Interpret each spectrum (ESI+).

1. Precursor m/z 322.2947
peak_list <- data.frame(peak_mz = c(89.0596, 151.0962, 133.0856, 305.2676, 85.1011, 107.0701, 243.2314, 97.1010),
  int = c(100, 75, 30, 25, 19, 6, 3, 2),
  ann = c(NA, "C6H15O4+", NA, "C17H37O4+ (NH3 lost)", "C6H13+", "C4H11O3+", NA, NA))
ID: Tentatively 2-[2-(2-undecoxyethoxy)ethoxy]ethanol, CCCCCCCCCCCOCCOCCOCCO or a related isomer (C17H36O4, [M+NH4]+). Class: Organooxygen compounds. (p = 0.69). Eluted at 10.6 min.
Candidates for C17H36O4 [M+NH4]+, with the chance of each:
  69% 2-[2-(2-undecoxyethoxy)ethoxy]ethanol, CCCCCCCCCCCOCCOCCOCCO
  7% 2-[2-[2-(9-methyldecoxy)ethoxy]ethoxy]ethanol, CC(C)CCCCCCCCOCCOCCOCCO
  24% other

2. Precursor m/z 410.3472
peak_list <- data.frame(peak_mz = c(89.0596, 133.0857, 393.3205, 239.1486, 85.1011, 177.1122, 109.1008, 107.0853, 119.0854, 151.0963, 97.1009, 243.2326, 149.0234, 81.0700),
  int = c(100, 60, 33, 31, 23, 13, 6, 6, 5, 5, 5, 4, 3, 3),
  ann = c(NA, NA, "C21H45O6+ (NH3 lost)", "C10H23O6+", "C6H13+", NA, "C8H13+", "C8H11+", "C9H11+", "C6H15O4+", "C7H13+", NA, NA, NA))
ID: Tentatively 2-[2-[2-[2-(2-undecoxyethoxy)ethoxy]ethoxy]ethoxy]ethanol, CCCCCCCCCCCOCCOCCOCCOCCOCCO or a related isomer (C21H44O6, [M+NH4]+). Class: Organooxygen compounds. (p = 0.64). Eluted at 10.6 min.
Candidates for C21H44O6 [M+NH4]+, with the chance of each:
  64% 2-[2-[2-[2-(2-undecoxyethoxy)ethoxy]ethoxy]ethoxy]ethanol, CCCCCCCCCCCOCCOCCOCCOCCOCCO
  5% CC(C)CCCCCCCCOCCOCCOCCOCCOCCO
  31% other

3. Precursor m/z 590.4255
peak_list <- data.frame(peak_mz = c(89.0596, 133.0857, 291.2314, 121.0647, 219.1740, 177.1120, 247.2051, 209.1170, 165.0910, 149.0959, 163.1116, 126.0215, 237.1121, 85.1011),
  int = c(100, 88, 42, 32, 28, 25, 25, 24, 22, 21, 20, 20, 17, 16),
  ann = c(NA, NA, "C19H31O2+", "C8H9O+", "C15H23O+", NA, "C17H27O+", "C12H17O3+", "C10H13O2+", "C10H13O+", "C11H15O+", NA, "C13H17O4+", "C6H13+"))
ID: Tentatively CCCCCCCCCc1ccc(OCCOCCOCCOCCOCCOCCOCCOCCO)cc1 or a related isomer (C31H56O9, [M+NH4]+). Class: Phenol ethers. (p = 0.52). Eluted at 10.7 min.
Candidates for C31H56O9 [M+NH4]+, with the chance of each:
  30% CCCCCCCCCc1ccc(OCCOCCOCCOCCOCCOCCOCCOCCO)cc1
  20% CCCCCCC(C)(C)c1ccc(OCCOCCOCCOCCOCCOCCOCCOCCO)cc1
  50% other

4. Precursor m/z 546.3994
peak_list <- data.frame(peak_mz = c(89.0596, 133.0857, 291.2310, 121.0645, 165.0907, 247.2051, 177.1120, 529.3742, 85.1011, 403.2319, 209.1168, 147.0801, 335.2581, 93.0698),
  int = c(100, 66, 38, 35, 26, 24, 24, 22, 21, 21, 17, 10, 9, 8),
  ann = c(NA, NA, "C19H31O2+", "C8H9O+", "C10H13O2+", "C17H27O+", NA, "C29H53O8+ (NH3 lost)", "C6H13+", "C20H35O8+", "C12H17O3+", "C10H11O+", NA, "C7H9+"))
ID: Tentatively CCCCCCCCCc1ccc(OCCOCCOCCOCCOCCOCCOCCO)cc1 or a related isomer (C29H52O8, [M+NH4]+). Class: Benzene and substituted derivatives. (p = 0.52). Eluted at 10.7 min.
Candidates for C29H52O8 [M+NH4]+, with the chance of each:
  22% CCCCCCCCCc1ccc(OCCOCCOCCOCCOCCOCCOCCO)cc1
  18% CCCCCCC(C)(C)c1ccc(OCCOCCOCCOCCOCCOCCOCCO)cc1
  60% other

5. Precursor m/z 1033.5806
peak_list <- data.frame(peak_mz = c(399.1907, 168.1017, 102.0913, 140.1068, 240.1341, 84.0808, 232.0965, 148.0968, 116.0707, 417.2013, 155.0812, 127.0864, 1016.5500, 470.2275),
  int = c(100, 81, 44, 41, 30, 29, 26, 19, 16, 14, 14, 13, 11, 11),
  ann = c("C22H27N2O5+", "C9H14NO2+", "C5H12NO+", "C8H14NO+", "C11H18N3O3+", "C5H10N+", "C13H14NO3+", "C6H14NO3+", "C5H10NO2+", NA, "C7H11N2O2+", "C6H11N2O+", "C50H78N7O15+ (NH3 lost)", NA))
ID: [M+NH4]+ of C50H77N7O15; probably FR3, C=C1C(=O)NC(C)C(=O)N(C)C(C)C(=O)NC(C(OC(=O)C(NC(=O)CC)C(O)C(C)C)C(C)C)C(=O)N(C)C(C(C)OC)C(=O)OC(C(C)C)C(NC(=O)CC)C(=O)OC(Cc2ccccc2)C(=O)N1C or a near isomer. (p = 0.87). Eluted at 10.7 min.
Candidates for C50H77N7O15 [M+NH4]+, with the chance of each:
  11% FR3, C=C1C(=O)NC(C)C(=O)N(C)C(C)C(=O)NC(C(OC(=O)C(NC(=O)CC)C(O)C(C)C)C(C)C)C(=O)N(C)C(C(C)OC)C(=O)OC(C(C)C)C(NC(=O)CC)C(=O)OC(Cc2ccccc2)C(=O)N1C
  89% other

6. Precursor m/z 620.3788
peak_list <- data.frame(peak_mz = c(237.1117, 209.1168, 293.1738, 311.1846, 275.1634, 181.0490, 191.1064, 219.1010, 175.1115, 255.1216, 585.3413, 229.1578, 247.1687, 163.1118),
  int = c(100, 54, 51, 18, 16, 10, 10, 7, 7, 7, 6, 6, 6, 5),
  ann = c("C13H17O4+", "C12H17O3+", "C17H25O4+", "C17H27O5+", "C17H23O3+", "C9H9O4+", "C12H15O2+", "C13H15O3+", "C12H15O+", "C13H19O5+", "C34H49O8+ (H2O + NH3 lost)", "C16H21O+", "C16H23O2+", "C11H15O+"))
ID: Tentative composition C34H54NO9+. (p = 0.55). Eluted at 10.7 min.

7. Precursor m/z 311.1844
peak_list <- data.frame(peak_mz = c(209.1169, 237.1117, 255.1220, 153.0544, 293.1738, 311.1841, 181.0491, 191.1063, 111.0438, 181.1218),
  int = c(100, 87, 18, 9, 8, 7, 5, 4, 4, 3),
  ann = c("C12H17O3+", "C13H17O4+ (C4H10O lost)", "C13H19O5+ (C4H8 lost)", "C8H9O3+", "C17H25O4+ (H2O lost)", "C17H27O5+ precursor", "C9H9O4+", "C12H15O2+", NA, NA))
ID: Tentative composition C17H27O5+. (p = 0.83). Eluted at 10.7 min.

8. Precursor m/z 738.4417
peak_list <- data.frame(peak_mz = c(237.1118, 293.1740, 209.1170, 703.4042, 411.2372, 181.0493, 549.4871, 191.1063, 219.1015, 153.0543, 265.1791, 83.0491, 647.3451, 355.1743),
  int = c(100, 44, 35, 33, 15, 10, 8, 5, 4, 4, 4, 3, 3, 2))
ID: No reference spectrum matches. Tentative formulas, best first: C39H64NO12+ (92% of fragment height). If C39H64NO12+: peaks explained: 703.4042 C39H59O11+, 411.2372 C22H35O7+, 293.1740 C17H25O4+, 237.1118 C13H17O4+, 209.1170 C12H17O3+, 191.1063 C12H15O2+, 181.0493 C9H9O4+. Mass differences fit H2O + NH3 to 703.4042. Eluted at 10.7 min.
